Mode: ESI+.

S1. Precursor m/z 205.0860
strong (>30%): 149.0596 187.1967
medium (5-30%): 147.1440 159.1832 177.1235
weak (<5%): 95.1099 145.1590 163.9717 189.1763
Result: Tentative composition C12H13O3+. tR 7.1 min.
Fragment ions: 149.0596 C9H9O2+ (loss of C3H4O)

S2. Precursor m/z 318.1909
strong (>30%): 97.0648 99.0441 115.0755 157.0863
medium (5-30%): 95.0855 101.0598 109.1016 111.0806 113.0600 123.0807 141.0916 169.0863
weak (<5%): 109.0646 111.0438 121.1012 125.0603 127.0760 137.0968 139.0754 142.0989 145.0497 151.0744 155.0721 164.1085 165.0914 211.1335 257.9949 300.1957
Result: C15H28NO6+; most likely C15H24O6 as [M+NH4]+. No structure assigned. tR 7.2 min.
Possible structures for C15H24O6 [M+NH4]+ (probability): CC=COC1C(C2COC(C)(C)O2)OC2OC(C)(C)OC21 (0.11); other (0.89)
Fragment ions: 169.0863 C9H13O3+; 157.0863 C8H13O3+; 141.0916 C8H13O2+; 137.0968 C9H13O+; 123.0807 C8H11O+; 115.0755 C6H11O2+; 113.0600 C6H9O2+; 111.0806 C7H11O+; 109.1016 C8H13+; 109.0646 C7H9O+; 101.0598 C5H9O2+; 99.0441 C5H7O2+; 97.0648 C6H9O+; 95.0855 C7H11+

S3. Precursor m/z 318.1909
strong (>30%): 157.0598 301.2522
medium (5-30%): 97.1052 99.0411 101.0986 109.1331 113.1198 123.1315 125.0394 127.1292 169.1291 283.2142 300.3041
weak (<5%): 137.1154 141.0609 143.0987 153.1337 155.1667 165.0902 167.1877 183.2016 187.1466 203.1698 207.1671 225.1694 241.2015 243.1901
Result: Ion formula C15H28NO6+; adduct and structure open. This scan alone may not settle the call. Much of the strong signal is not assigned to this ion. tR 7.2 min.

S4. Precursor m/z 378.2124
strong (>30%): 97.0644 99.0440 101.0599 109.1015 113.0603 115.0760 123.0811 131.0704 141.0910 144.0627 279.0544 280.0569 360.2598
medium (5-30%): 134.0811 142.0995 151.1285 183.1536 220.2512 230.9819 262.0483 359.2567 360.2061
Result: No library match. Formula: undetermined. By mass alone: 134.0811 C5H12NO3+, 131.0704 C6H11O3+, 123.0811 C8H11O+, 115.0760 C6H11O2+, 113.0603 C6H9O2+, 109.1015 C8H13+, 101.0599 C5H9O2+. tR 7.2 min.

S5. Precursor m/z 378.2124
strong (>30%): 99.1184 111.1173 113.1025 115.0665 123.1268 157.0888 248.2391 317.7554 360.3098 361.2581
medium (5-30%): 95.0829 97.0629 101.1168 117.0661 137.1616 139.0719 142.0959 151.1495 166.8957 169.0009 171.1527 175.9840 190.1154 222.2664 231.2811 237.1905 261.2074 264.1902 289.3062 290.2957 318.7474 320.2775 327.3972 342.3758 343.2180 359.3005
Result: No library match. Formula: undetermined. By mass alone: 117.0661 C4H9N2O2+, 111.1173 C8H15+. tR 7.2 min.

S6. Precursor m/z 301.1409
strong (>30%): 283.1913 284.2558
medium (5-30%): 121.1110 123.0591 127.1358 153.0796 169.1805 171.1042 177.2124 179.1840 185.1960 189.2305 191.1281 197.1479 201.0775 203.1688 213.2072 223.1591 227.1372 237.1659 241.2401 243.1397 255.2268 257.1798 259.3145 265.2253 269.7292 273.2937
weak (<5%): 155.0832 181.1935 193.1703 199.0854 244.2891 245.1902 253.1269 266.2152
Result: Ion formula C16H22NaO4+; adduct and structure open. This scan alone may not settle the call. Much of the strong signal is not assigned to this ion. tR 7.2 min.

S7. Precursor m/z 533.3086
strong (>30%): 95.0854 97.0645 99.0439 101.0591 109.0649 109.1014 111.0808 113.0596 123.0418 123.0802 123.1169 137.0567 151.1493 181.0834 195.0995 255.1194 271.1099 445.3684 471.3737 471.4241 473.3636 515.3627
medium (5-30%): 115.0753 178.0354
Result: Tentative composition C28H46NaO8+. This scan alone may not settle the call. tR 7.2 min.
Fragment ions: 255.1194 C11H20NaO5+; 195.0995 C9H16NaO3+; 181.0834 C8H14NaO3+; 151.1493 C11H19+; 137.0567 C6H10NaO2+; 123.1169 C9H15+; 123.0802 C8H11O+; 123.0418 C5H8NaO2+; 115.0753 C6H11O2+; 113.0596 C6H9O2+; 111.0808 C7H11O+; 109.1014 C8H13+; 109.0649 C7H9O+; 101.0591 C5H9O2+; 99.0439 C5H7O2+; 97.0645 C6H9O+; 95.0854 C7H11+

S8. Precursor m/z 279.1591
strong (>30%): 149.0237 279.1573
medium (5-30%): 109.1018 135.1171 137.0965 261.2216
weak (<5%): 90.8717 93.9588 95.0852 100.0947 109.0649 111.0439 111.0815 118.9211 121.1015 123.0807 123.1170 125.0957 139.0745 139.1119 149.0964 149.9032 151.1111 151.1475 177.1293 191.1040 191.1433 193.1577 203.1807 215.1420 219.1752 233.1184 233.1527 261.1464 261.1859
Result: C16H23O4+; most likely C16H22O4 as [M+H]+. No structure assigned. tR 7.2 min.
Possible structures for C16H22O4 [M+H]+ (probability): Dibutyl phthalate, CCCCOC(=O)c1ccccc1C(=O)OCCCC (0.20); Diisobutyl phthalate, CC(C)COC(=O)c1ccccc1C(=O)OCC(C)C (0.08); Octyl hydrogen phthalate, CCCCCCCCOC(=O)c1ccccc1C(=O)O (0.06); MEHP, CCCCC(CC)COC(=O)c1ccccc1C(=O)O (0.04); other (0.62)
Fragment ions: 279.1573 C16H23O4+ precursor; 151.1111 C10H15O+; 149.0237 C8H5O3+; 137.0965 C9H13O+; 135.1171 C10H15+; 123.0807 C8H11O+; 121.1015 C9H13+; 109.1018 C8H13+

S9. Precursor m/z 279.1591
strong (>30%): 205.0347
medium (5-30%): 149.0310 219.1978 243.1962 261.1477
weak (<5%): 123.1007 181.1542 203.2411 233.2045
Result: Ion formula C16H23O4+; adduct and structure open. This scan alone may not settle the call. Much of the strong signal is not assigned to this ion. tR 7.3 min.

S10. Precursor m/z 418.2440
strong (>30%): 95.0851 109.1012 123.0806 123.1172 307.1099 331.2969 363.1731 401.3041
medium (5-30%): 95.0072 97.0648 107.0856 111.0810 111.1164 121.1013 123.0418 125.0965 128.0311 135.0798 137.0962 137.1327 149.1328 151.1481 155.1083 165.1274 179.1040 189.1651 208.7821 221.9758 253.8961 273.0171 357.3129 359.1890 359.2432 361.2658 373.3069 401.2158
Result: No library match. Formula: undetermined. By mass alone: 151.1481 C11H19+, 149.1328 C11H17+, 137.1327 C10H17+, 137.0962 C9H13O+, 125.0965 C8H13O+, 123.1172 C9H15+, 123.0806 C8H11O+, 121.1013 C9H13+, 111.1164 C8H15+, 111.0810 C7H11O+, 109.1012 C8H13+, 107.0856 C8H11+, 95.0851 C7H11+. tR 7.3 min.

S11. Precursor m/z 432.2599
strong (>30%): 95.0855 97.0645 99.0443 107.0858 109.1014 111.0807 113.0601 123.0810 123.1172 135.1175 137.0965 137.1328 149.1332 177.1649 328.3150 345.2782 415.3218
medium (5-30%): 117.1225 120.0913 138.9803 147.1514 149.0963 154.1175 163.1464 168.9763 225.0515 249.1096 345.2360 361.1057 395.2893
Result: Tentative composition C21H38NO8+. This scan alone may not settle the call. tR 7.3 min.
Fragment ions: 177.1649 C13H21+; 149.1332 C11H17+; 149.0963 C10H13O+; 137.1328 C10H17+; 137.0965 C9H13O+; 135.1175 C10H15+; 123.1172 C9H15+; 123.0810 C8H11O+; 113.0601 C6H9O2+; 111.0807 C7H11O+; 109.1014 C8H13+; 107.0858 C8H11+; 99.0443 C5H7O2+; 97.0645 C6H9O+; 95.0855 C7H11+

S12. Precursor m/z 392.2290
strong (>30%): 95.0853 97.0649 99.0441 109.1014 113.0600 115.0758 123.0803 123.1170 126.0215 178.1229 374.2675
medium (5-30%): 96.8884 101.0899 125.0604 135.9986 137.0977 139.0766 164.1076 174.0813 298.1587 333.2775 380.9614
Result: Tentative composition C18H34NO8+. This scan alone may not settle the call. tR 7.3 min.
Fragment ions: 178.1229 C11H16NO+; 164.1076 C10H14NO+; 125.0604 C7H9O2+; 123.1170 C9H15+; 123.0803 C8H11O+; 115.0758 C6H11O2+; 113.0600 C6H9O2+; 109.1014 C8H13+; 99.0441 C5H7O2+; 97.0649 C6H9O+; 95.0853 C7H11+

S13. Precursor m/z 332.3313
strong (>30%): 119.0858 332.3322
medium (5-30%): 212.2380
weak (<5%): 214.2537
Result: [M]+ of C23H42N; probably dodecyl-[(4-ethylphenyl)methyl]-dimethylazanium, CCCCCCCCCCCC[N+](C)(C)Cc1ccc(CC)cc1 or a near isomer. tR 7.3 min.
Possible structures for C23H42N [M]+ (probability): dodecyl-[(4-ethylphenyl)methyl]-dimethylazanium, CCCCCCCCCCCC[N+](C)(C)Cc1ccc(CC)cc1 (0.72); other (0.28)
Fragment ions: 332.3322 C23H42N+ precursor; 214.2537 C14H32N+; 212.2380 C14H30N+; 119.0858 C9H11+

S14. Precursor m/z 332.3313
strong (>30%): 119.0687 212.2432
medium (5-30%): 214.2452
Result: Ion formula C23H42N+; adduct and structure open. This scan alone may not settle the call. Much of the strong signal is not assigned to this ion. tR 7.3 min.

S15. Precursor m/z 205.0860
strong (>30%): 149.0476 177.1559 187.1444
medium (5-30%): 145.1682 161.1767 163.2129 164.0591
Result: Tentative composition C12H13O3+. This scan alone may not settle the call. Much of the strong signal is not assigned to this ion. tR 7.3 min.

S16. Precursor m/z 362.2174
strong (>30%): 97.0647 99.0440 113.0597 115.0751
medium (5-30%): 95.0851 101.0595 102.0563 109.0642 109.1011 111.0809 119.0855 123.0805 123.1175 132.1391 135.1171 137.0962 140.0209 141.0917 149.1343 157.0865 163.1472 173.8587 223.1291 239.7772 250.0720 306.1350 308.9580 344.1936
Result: C17H32NO7+; most likely C17H28O7 as [M+NH4]+. No structure assigned. tR 7.3 min.
Fragment ions: 157.0865 C8H13O3+; 141.0917 C8H13O2+; 137.0962 C9H13O+; 135.1171 C10H15+; 123.1175 C9H15+; 123.0805 C8H11O+; 119.0855 C9H11+; 115.0751 C6H11O2+; 113.0597 C6H9O2+; 111.0809 C7H11O+; 109.1011 C8H13+; 109.0642 C7H9O+; 101.0595 C5H9O2+; 99.0440 C5H7O2+; 97.0647 C6H9O+; 95.0851 C7H11+

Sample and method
Sample origin: Homo sapiens
Acquired on: LTQ Orbitrap Velos
Material: hepatocarcinoma cell line cells
Extract: chloroform/methanol lipid phase (MPLEx)
Method: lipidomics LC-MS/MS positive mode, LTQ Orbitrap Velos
Treatment: Ebola virus infection
Time: 48 h
Project: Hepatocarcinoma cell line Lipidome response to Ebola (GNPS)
